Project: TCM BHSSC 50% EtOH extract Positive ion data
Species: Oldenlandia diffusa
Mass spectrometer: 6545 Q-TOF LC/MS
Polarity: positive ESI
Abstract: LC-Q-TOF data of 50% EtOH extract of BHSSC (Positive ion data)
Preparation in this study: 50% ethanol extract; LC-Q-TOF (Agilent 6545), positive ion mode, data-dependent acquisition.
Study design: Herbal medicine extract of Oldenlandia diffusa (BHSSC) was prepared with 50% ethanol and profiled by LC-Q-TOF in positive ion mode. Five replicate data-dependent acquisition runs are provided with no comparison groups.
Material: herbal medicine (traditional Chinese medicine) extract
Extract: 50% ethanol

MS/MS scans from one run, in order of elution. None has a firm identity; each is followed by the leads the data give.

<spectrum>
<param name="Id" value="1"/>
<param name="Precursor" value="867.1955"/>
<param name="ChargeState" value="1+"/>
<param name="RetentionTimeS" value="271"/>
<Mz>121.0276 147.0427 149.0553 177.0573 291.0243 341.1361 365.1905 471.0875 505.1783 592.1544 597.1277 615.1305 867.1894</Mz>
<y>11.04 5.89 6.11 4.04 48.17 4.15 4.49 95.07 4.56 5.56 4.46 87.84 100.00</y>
<label>"C7H5O2+" "C9H7O2+" "" "" "C12H12KO6+" "" "C27H25O+" "C18H24KO12+" "" "" "" "" "C36H44KO22+ (precursor)"</label>
</spectrum>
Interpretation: Tentatively CC(=O)OCC1=CC(O)C2C(C(=O)OC3C(OC4OC=C5C(=O)OC6C=C(COC(C)=O)C4C56)OC(CO)C(O)C3O)=COC(OC3OC(CO)C(O)C(O)C3O)C12 or a related isomer (C36H44O22, [M+K]+). This ion alone may not settle the call. (p = 0.51)

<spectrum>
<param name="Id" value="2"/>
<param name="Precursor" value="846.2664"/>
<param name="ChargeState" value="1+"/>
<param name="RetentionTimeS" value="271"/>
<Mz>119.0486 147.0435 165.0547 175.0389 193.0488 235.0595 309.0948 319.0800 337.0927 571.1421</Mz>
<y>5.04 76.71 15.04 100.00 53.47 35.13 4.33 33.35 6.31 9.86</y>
<label>"C8H7O+" "C9H7O2+" "C9H9O3+" "C10H7O3+" "C10H9O4+" "C12H11O5+" "C15H17O7+" "C16H15O7+" "" ""</label>
</spectrum>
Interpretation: Tentatively CC(=O)OCC1=CC(O)C2C(C(=O)OC3C(OC4OC=C5C(=O)OC6C=C(COC(C)=O)C4C56)OC(CO)C(O)C3O)=COC(OC3OC(CO)C(O)C(O)C3O)C12 or a related isomer (C36H44O22, [M+NH4]+). (p = 0.52).
Structure candidates for C36H44O22 [M+NH4]+, most likely first: CC(=O)OCC1=CC(O)C2C(C(=O)OC3C(OC4OC=C5C(=O)OC6C=C(COC(C)=O)C4C56)OC(CO)C(O)C3O)=COC(OC3OC(CO)C(O)C(O)C3O)C12 38%; CC(=O)OCC1=CC(O)C2C(C(=O)OCC3OC(OC4OC=C5C(=O)OC6C=C(COC(C)=O)C4C56)C(O)C(O)C3O)=COC(OC3OC(CO)C(O)C(O)C3O)C12 23%; something else 39%

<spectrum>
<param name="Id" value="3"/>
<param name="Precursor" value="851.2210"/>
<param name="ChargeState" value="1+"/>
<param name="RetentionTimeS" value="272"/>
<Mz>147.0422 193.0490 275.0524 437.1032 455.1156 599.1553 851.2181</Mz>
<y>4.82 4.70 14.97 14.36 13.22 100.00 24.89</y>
<label>"" "C10H9O4+" "C12H12NaO6+" "C18H22NaO11+" "" "" "C36H44NaO22+ (precursor)"</label>
</spectrum>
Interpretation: Tentatively CC(=O)OCC1=CC(O)C2C(C(=O)OC3C(OC4OC=C5C(=O)OC6C=C(COC(C)=O)C4C56)OC(CO)C(O)C3O)=COC(OC3OC(CO)C(O)C(O)C3O)C12 or a related isomer (C36H44O22, [M+Na]+). (p = 0.52).
Structure candidates for C36H44O22 [M+Na]+, most likely first: CC(=O)OCC1=CC(O)C2C(C(=O)OC3C(OC4OC=C5C(=O)OC6C=C(COC(C)=O)C4C56)OC(CO)C(O)C3O)=COC(OC3OC(CO)C(O)C(O)C3O)C12 40%; CC(=O)OCC1=CC(O)C2C(C(=O)OCC3OC(OC4OC=C5C(=O)OC6C=C(COC(C)=O)C4C56)C(O)C(O)C3O)=COC(OC3OC(CO)C(O)C(O)C3O)C12 20%; CC(=O)OCC1=CC(O)C2C(C(=O)OC3C(O)C(CO)OC(OC4OC=C5C(=O)OC6C=C(COC(C)=O)C4C56)C3O)=COC(OC3OC(CO)C(O)C(O)C3O)C12 (in silico) 3%; something else 37%

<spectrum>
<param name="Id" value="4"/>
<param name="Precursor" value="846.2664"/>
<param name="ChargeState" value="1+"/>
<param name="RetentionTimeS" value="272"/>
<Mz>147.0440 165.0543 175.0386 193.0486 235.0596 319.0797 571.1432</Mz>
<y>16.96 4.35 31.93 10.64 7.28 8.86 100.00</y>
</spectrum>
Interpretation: Composition C36H48NO22+; not identified further.

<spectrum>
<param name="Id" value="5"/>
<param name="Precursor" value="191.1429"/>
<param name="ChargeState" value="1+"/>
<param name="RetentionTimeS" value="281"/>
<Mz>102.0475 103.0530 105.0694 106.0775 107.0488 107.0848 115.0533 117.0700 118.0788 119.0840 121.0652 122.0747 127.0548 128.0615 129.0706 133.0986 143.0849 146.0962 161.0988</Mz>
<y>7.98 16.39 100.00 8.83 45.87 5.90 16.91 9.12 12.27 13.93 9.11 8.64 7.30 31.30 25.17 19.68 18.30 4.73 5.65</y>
<label>"" "C8H7+ loss of C5H12O" "C8H9+ loss of C5H10O" "" "C7H7O+ loss of C6H12" "C8H11+ loss of C5H8O" "" "C9H9+ loss of C4H10O" "" "" "C8H9O+ loss of C5H10" "" "" "" "" "" "C11H11+ loss of C2H8O" "" ""</label>
</spectrum>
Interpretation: Ion C13H19O+, likely [M+H]+ of C13H18O; structure open. (p = 0.77)

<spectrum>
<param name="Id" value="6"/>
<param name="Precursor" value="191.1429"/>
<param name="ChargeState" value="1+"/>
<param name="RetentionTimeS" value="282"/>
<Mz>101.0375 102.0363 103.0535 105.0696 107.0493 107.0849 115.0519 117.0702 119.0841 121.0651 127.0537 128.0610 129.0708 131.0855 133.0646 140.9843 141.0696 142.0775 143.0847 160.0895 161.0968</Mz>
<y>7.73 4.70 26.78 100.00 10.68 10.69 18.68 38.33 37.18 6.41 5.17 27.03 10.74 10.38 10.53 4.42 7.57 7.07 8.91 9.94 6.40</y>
<label>"C8H5+ loss of C5H14O" "" "C8H7+ loss of C5H12O" "C8H9+ loss of C5H10O" "C7H7O+ loss of C6H12" "C8H11+ loss of C5H8O" "" "C9H9+ loss of C4H10O" "C9H11+ loss of C4H8O" "C8H9O+ loss of C5H10" "" "" "" "C10H11+ loss of C3H8O" "C9H9O+ loss of C4H10" "" "" "" "C11H11+ loss of C2H8O" "" ""</label>
</spectrum>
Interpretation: Ion C13H19O+, likely [M+H]+ of C13H18O; structure open. (p = 0.76)

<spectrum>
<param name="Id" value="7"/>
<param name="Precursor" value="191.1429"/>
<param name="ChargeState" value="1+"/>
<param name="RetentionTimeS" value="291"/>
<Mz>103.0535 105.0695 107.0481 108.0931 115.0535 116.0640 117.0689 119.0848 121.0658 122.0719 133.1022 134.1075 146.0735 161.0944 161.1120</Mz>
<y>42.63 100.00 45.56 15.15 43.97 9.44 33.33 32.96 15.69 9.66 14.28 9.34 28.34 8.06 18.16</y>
<label>"C8H7+ loss of C5H12O" "C8H9+ loss of C5H10O" "C7H7O+ loss of C6H12" "" "" "" "C9H9+ loss of C4H10O" "C9H11+ loss of C4H8O" "" "" "" "" "" "" ""</label>
</spectrum>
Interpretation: Ion C13H19O+, likely [M+H]+ of C13H18O; structure open. (p = 0.74)

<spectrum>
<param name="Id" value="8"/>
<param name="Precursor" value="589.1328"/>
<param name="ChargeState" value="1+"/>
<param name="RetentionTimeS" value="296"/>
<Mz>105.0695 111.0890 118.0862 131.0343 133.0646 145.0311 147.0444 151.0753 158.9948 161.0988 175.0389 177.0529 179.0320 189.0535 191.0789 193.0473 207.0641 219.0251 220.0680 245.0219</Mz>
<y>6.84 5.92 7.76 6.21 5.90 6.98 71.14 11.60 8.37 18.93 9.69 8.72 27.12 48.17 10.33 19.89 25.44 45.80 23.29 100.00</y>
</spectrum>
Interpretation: Fragments with one fitting formula: 118.0862 C5H12NO2+, 105.0695 C8H9+.

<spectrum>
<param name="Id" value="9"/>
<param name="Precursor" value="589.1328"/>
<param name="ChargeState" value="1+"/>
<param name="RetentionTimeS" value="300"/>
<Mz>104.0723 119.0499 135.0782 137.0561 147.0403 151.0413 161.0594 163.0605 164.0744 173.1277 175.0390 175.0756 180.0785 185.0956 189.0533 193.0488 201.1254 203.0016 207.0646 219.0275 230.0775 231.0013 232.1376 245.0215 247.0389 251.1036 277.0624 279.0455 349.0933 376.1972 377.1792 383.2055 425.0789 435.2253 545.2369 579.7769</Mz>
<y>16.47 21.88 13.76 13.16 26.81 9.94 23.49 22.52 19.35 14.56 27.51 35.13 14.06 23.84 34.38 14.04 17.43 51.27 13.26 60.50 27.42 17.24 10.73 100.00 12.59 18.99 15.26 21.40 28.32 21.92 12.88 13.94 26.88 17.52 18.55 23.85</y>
<label>"" "" "" "" "" "" "C10H9O2+" "C6H11O5+" "" "" "C10H7O3+" "C11H11O2+" "C10H12O3+•" "C13H13O+" "C11H9O3+" "C10H9O4+" "" "C3H7O10+" "C11H11O4+" "C11H7O5+" "C10H14O6+•" "" "" "" "" "C12H20KO3+" "" "C8H16KO8+" "" "" "" "" "C24H18KO5+" "" "" ""</label>
</spectrum>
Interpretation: Best ion formula, uncertain: C26H30KO13+. (p = 0.58)

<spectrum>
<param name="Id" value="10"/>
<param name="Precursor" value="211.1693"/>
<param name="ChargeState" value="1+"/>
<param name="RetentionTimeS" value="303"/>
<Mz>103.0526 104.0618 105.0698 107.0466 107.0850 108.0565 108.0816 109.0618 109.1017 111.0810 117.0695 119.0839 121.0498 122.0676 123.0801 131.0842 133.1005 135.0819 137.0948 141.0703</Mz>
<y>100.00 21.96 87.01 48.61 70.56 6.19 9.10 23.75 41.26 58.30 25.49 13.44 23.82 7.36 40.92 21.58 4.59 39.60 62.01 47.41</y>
<label>"" "C8H8+•" "C8H9+" "" "C8H11+" "" "" "" "C8H13+" "C7H11O+" "" "" "" "" "C8H11O+ loss of C5H12O" "C10H11+ loss of C3H12O2" "" "" "C9H13O+ loss of C4H10O" ""</label>
</spectrum>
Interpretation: Ion C13H23O2+, likely [M+H]+ of C13H22O2; structure open. (p = 0.90)

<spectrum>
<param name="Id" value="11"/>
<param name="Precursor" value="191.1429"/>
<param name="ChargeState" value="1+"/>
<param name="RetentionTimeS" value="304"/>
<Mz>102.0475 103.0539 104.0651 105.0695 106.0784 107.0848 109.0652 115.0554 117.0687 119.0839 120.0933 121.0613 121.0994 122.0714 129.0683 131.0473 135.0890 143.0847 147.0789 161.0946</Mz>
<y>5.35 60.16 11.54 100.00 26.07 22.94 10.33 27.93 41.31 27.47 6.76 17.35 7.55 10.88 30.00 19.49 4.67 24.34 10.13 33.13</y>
<label>"" "C8H7+ loss of C5H12O" "" "C8H9+ loss of C5H10O" "" "C8H11+ loss of C5H8O" "C7H9O+ loss of C6H10" "" "C9H9+ loss of C4H10O" "" "" "" "" "C8H10O+•" "" "" "" "C11H11+ loss of C2H8O" "C10H11O+ loss of C3H8" "C11H13O+ loss of C2H6"</label>
</spectrum>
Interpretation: Ion C13H19O+, likely [M+H]+ of C13H18O; structure open. (p = 0.76)

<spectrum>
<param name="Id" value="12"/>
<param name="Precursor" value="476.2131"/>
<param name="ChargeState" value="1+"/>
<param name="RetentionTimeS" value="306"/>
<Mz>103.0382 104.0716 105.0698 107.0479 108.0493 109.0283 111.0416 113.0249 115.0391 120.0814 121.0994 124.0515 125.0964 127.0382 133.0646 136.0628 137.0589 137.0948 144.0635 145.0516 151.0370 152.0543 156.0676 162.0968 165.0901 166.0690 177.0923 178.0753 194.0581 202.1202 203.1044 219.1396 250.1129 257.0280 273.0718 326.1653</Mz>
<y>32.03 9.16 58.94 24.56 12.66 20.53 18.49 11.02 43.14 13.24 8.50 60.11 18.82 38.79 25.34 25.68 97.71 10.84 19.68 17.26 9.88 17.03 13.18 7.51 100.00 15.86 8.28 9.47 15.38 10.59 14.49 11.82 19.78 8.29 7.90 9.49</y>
<label>"C4H7O3+" "" "C8H9+" "C7H7O+" "" "C6H5O2+" "" "" "C5H7O3+" "" "" "C7H8O2+•" "C8H13O+" "C6H7O3+" "C9H9O+" "" "C8H9O2+" "C9H13O+" "" "" "" "C4H10NO5+" "" "" "C10H13O2+" "" "" "" "" "" "" "" "" "C10H9O8+" "" ""</label>
</spectrum>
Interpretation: Ion C21H34NO11+, likely [M+NH4]+ of C21H30O11; structure open. (p = 0.84).
Structure candidates for C21H30O11 [M+NH4]+, most likely first: Gein, C=CCc1ccc(OC2OC(COC3OCC(O)C(O)C3O)C(O)C(O)C2O)c(OC)c1 29%; 2-Methoxy-4-allylphenyl 6-O-apio-furanosyl-glucopyranoside, C=CCc1ccc(OC2OC(COC3OCC(O)(CO)C3O)C(O)C(O)C2O)c(OC)c1 7%; Eugenol O-[a-Arabinofuranosyl-(1->6)-b-glucopyranoside], C=CCc1ccc(OC2OC(COC3OC(CO)C(O)C3O)C(O)C(O)C2O)c(OC)c1 5%; something else 59%

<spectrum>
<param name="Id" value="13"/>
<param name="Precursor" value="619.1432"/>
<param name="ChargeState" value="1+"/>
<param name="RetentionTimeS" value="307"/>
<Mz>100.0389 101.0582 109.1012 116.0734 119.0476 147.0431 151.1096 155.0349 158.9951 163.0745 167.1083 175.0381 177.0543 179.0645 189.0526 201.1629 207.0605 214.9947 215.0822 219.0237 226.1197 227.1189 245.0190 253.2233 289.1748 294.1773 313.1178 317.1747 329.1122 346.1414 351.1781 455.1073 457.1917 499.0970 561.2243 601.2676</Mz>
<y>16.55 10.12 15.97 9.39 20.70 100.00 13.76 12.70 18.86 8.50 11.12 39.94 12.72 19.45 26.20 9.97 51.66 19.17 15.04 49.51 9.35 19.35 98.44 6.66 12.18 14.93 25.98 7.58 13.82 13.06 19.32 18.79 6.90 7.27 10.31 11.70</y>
<label>"" "" "C8H13+" "" "" "C9H7O2+" "C8H16NaO+" "" "" "C10H11O2+" "" "C10H7O3+" "C10H9O3+" "" "C9H10NaO3+" "C15H21+" "" "" "" "" "" "" "" "" "" "" "C20H18NaO2+" "" "C20H18NaO3+" "C19H22O6+•" "" "C25H20NaO7+" "" "C26H20NaO9+" "" ""</label>
</spectrum>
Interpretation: Best ion formula, uncertain: C30H28NaO13+. This scan alone may not settle the call. (p = 0.76)

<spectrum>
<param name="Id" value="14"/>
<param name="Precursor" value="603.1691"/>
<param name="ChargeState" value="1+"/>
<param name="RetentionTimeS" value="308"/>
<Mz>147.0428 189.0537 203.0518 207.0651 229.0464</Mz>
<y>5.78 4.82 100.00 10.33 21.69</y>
<label>"C9H7O2+" "C11H9O3+" "C6H12NaO6+" "C11H11O4+" "C11H10NaO4+"</label>
</spectrum>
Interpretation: Tentatively COC(=O)C1=COC(OC2OC(CO)C(O)C(O)C2O)C2C(CO)=CC(OC(=O)C=Cc3ccc(O)c(CO)c3)C12 or a related isomer (C27H32O14, [M+Na]+). (p = 0.52).
Structure candidates for C27H32O14 [M+Na]+, most likely first: COC(=O)C1=COC(OC2OC(CO)C(O)C(O)C2O)C2C(CO)=CC(OC(=O)C=Cc3ccc(O)c(OC)c3)C12 15%; COC(=O)C1=COC(OC2OC(CO)C(O)C(O)C2O)C2C(CO)=CC(OC(=O)C=Cc3ccc(O)c(CO)c3)C12 3%; something else 82%

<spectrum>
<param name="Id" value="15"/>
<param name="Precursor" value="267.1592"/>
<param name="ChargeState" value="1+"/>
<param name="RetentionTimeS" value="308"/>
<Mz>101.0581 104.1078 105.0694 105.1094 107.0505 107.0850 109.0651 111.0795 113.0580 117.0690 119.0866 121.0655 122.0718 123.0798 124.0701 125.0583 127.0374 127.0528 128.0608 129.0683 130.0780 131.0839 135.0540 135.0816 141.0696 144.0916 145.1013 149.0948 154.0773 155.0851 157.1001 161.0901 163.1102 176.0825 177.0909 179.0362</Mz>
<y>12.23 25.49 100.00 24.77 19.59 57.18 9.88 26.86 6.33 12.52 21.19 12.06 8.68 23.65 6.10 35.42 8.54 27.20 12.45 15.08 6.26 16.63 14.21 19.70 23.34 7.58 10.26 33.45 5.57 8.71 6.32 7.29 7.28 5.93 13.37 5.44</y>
<label>"" "" "C8H9+" "" "" "C8H11+" "C7H9O+" "C7H11O+" "" "C9H9+" "" "" "" "C8H11O+" "" "C7H9O2+" "" "C10H7+" "C10H8+•" "" "" "" "" "" "C11H9+" "" "C11H13+" "C10H13O+" "" "C12H11+" "C12H13+" "" "C11H15O+" "" "C11H13O2+ loss of C4H10O2" ""</label>
</spectrum>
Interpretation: Ion C15H23O4+, likely [M+H]+ of C15H22O4; structure open. (p = 0.82)

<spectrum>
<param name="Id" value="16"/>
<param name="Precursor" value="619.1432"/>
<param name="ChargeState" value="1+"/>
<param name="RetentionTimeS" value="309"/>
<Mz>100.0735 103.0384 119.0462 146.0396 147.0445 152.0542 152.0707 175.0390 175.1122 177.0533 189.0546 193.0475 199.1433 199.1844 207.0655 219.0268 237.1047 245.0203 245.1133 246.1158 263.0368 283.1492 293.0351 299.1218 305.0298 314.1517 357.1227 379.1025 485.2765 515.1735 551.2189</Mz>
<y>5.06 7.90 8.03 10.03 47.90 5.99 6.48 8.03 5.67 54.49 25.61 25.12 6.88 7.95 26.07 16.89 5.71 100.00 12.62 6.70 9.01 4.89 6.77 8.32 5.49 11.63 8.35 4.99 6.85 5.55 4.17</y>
<label>"" "C4H7O3+" "C6H8NaO+" "" "C9H7O2+" "" "" "C10H7O3+" "C12H15O+" "C10H9O3+" "C11H9O3+" "C8H10NaO4+" "" "" "C11H11O4+" "" "" "" "C13H18NaO3+" "" "C7H12NaO9+" "" "" "" "C14H9O8+" "C19H22O4+•" "C25H18NaO+" "C18H19O9+" "" "" ""</label>
</spectrum>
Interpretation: Best ion formula, uncertain: C30H28NaO13+. (p = 0.64)
